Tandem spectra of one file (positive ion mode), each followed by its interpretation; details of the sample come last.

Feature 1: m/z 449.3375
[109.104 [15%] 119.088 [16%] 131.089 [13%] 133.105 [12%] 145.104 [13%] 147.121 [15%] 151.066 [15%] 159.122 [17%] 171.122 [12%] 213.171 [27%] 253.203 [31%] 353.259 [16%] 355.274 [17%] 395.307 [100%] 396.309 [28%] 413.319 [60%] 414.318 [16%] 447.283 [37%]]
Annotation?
Fragment formulas: 413.319 C26H41N2O2+, 395.307 C26H39N2O+, 355.274 C23H35N2O+. Tentative composition C26H45N2O4+. RT 5.8 min.

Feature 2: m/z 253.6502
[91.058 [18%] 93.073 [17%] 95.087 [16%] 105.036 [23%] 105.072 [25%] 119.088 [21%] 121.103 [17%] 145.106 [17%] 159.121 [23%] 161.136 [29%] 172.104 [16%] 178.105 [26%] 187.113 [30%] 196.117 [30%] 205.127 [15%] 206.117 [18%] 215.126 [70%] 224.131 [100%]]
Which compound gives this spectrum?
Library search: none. No formula scored well. RT 5.5 min.

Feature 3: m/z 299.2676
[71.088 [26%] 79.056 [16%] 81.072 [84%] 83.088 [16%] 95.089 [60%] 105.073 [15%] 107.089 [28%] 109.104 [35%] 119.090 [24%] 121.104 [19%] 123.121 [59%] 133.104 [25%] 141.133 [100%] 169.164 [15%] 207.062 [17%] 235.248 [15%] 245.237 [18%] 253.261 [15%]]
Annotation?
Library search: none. No formula scored well. Precursor loses CH2O2 to 253.261, 3 H2O to 245.237. RT 7.3 min.

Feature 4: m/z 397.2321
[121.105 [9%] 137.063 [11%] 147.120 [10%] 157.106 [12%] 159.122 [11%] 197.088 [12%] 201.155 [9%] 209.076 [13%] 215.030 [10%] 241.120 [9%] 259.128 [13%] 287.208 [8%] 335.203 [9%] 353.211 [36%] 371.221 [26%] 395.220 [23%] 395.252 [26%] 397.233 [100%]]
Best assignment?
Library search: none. No formula scored well. RT 5.8 min.

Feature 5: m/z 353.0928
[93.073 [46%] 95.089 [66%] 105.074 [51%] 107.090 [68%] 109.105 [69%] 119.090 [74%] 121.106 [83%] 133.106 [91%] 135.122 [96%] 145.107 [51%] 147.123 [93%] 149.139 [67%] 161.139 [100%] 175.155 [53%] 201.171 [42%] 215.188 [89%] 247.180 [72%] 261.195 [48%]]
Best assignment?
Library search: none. No formula scored well. Low-mass fragments fit 161.139 C6H17N4O+, 149.139 C5H17N4O+, 147.123 C5H15N4O+. RT 6.0 min.

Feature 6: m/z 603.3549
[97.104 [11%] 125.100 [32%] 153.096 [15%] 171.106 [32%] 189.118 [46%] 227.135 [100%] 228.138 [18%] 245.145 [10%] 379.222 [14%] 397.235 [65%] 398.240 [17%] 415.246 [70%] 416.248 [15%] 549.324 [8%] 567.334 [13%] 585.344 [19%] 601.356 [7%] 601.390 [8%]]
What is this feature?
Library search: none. No formula scored well. Precursor loses H2O to 585.344, 2 H2O to 567.334. RT 5.8 min.

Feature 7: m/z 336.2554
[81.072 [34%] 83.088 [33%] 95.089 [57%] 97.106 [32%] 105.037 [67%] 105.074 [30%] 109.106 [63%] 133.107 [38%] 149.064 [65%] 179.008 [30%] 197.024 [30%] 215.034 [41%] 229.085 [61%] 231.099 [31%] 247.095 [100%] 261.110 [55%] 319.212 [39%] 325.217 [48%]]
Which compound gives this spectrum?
Tentative composition C20H34NO3+. Much of the strong signal is not assigned to this ion. RT 6.2 min.

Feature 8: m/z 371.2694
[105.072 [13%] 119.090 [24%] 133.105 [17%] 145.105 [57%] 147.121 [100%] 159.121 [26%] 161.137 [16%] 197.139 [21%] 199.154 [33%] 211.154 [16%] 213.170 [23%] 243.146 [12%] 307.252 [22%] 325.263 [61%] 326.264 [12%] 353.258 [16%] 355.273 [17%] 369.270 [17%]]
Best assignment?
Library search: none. No formula scored well. Precursor loses H2O to 353.258, CH2O2 to 325.263, CH2O2 + H2O to 307.252. RT 5.7 min.

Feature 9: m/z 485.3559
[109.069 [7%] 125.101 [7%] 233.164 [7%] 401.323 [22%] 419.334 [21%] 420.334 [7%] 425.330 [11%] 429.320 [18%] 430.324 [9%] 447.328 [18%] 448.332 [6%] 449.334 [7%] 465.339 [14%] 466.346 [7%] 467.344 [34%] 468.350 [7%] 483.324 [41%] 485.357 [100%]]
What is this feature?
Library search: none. No formula scored well. Precursor loses H2O to 467.344, 2 H2O to 449.334, C2H4O2 to 425.330. RT 6.4 min.

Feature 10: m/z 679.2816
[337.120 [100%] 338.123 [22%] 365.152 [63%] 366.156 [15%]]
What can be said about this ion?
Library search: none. Ranked ion formulas (unconfirmed): C30H47O17+, score 0.37. RT 6.5 min.

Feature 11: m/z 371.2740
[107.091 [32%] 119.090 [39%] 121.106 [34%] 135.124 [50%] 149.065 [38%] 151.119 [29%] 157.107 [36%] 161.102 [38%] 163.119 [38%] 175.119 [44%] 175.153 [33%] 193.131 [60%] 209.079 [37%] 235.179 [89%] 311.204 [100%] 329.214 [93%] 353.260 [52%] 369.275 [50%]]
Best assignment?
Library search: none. No formula scored well. Precursor loses H2O to 353.260. RT 6.4 min.

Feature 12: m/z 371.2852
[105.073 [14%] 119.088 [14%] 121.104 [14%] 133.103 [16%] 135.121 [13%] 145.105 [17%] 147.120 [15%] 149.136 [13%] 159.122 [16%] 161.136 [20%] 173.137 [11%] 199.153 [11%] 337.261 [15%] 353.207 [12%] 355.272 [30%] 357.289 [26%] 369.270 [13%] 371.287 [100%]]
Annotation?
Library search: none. No formula scored well. RT 5.5 min.

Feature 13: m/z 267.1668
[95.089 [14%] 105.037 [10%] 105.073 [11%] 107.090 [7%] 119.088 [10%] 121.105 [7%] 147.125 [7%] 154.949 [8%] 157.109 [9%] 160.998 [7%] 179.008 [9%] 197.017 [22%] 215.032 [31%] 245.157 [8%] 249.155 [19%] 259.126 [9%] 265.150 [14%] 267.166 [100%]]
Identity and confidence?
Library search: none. No formula scored well. Precursor loses H2O to 249.155. Low-mass fragments fit 147.125 C5H15N4O+. RT 6.1 min.

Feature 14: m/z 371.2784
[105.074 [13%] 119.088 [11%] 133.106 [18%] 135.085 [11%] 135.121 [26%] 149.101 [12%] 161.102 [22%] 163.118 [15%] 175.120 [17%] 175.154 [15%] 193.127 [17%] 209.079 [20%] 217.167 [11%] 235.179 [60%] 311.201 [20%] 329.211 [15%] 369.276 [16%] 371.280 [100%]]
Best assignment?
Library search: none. No formula scored well. RT 6.4 min.

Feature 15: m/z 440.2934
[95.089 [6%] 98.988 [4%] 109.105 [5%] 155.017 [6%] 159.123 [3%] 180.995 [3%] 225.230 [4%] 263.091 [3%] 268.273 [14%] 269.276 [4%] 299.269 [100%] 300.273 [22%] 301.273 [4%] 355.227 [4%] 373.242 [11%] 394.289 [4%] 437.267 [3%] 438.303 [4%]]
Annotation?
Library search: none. Ranked ion formulas (unconfirmed): C23H42N3O3S+, score 0.35. RT 6.1 min.

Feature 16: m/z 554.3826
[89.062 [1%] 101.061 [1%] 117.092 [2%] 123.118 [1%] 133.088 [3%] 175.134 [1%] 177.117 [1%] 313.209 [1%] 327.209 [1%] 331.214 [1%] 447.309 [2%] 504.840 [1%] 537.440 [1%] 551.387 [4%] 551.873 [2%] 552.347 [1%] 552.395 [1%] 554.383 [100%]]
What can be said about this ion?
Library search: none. No formula scored well. Low-mass fragments fit 123.118 C9H15+, 117.092 C6H13O2+. RT 7.9 min.

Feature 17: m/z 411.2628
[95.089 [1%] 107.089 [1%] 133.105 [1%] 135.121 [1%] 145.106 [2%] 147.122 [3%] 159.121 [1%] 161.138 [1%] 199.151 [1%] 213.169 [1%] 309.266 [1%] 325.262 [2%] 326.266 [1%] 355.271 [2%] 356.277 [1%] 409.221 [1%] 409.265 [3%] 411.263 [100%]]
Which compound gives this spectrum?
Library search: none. No formula scored well. Precursor loses C3H2O3 to 325.262. RT 5.7 min.

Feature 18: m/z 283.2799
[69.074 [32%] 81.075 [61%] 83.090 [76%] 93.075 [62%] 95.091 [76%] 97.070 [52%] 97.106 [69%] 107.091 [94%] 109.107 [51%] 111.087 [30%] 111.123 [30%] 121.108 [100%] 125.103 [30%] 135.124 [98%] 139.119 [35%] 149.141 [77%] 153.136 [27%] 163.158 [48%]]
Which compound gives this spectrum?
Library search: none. No formula scored well. RT 7.1 min.

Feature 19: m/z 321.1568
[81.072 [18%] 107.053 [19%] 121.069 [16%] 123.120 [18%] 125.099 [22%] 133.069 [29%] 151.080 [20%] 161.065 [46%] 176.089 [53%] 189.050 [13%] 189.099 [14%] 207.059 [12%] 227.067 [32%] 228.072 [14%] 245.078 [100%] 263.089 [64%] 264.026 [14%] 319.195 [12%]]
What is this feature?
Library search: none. No formula scored well. RT 5.8 min.

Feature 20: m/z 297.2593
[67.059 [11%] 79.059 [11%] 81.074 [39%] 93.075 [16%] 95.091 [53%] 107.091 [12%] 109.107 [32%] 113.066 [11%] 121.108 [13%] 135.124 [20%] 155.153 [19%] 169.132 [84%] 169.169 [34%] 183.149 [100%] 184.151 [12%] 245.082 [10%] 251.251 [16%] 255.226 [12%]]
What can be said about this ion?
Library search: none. No formula scored well. Precursor loses CH2O2 to 251.251. RT 7.0 min.

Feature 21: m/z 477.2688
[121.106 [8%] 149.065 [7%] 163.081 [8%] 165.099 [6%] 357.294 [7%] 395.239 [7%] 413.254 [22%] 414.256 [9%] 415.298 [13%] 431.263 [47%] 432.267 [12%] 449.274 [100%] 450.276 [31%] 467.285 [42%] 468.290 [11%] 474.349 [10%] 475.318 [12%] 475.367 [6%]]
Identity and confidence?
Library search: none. No formula scored well. Precursor loses CO to 449.274, CH2O2 to 431.263, CH2O2 + H2O to 413.254. RT 5.9 min.

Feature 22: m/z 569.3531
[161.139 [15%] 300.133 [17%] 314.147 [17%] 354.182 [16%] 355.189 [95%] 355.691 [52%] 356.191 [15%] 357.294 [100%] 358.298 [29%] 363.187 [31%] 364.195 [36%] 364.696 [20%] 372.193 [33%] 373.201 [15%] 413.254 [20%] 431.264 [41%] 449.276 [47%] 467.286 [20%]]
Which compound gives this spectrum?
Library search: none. No formula scored well. Low-mass fragments fit 161.139 C6H17N4O+. RT 6.0 min.

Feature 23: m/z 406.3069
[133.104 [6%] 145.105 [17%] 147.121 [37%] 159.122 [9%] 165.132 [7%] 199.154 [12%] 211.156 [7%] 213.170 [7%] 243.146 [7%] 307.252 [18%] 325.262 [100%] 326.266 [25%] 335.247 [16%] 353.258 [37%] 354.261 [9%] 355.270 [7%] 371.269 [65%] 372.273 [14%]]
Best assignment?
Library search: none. Ranked ion formulas (unconfirmed): C23H40N3O3+, score 0.68. If right, neutral C23H39N3O3, [M+H]+. If C23H40N3O3+: assigned ions: 371.269 C23H35N2O2+, 325.262 C22H33N2+. Precursor loses H2O + NH3 to 371.269. RT 5.7 min.

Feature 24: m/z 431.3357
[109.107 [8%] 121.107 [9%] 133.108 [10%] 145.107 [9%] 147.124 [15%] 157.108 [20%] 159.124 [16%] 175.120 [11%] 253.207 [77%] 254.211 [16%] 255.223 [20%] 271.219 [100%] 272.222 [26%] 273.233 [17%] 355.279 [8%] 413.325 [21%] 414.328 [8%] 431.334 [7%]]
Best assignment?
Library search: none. No formula scored well. Precursor loses H2O to 413.325. Low-mass fragments fit 147.124 C5H15N4O+. RT 6.7 min.

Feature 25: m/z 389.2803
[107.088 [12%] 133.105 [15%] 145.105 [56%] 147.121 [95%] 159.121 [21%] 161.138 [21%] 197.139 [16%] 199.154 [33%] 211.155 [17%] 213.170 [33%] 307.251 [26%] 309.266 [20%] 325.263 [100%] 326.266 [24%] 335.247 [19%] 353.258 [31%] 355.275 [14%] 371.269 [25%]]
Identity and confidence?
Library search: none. No formula scored well. Precursor loses H2O to 371.269, 2 H2O to 353.258, 3 H2O to 335.247, CH2O2 + H2O to 325.263. RT 5.7 min.

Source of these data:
Organism: Homo sapiens
Mass spectrometer: impact
Method: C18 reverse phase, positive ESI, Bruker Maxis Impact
Material: feces
Clinical group: type 1 diabetes
Extract: methanol-water (1:1)
Project: SEED Grants - - Fecal
MassIVE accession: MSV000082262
